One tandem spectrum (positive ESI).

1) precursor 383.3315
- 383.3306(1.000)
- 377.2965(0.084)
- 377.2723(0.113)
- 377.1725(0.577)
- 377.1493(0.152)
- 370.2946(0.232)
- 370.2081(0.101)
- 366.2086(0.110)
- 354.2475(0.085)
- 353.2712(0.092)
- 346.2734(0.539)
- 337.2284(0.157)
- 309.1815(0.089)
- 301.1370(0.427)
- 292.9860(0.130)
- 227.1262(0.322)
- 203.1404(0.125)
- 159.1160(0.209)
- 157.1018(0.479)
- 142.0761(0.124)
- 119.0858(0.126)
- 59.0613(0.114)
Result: Ion formula probably C27H43O+. The call may need more than this one scan. Some main peaks are unassigned, so the spectrum may be mixed. tR 1.6 min.

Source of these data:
Organism: Mus musculus
Material: retinal tissue
Genotype: ABCA1/ABCG1 double knockout, RPE specific (Tyrosinase Cre)
Time: 1 year old
Sex: male
Method: QTOF positive mode
Study: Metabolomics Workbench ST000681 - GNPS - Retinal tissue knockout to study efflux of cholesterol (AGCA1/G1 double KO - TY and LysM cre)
Tags: Metabolomics Workbench, ST000681, MS analysis
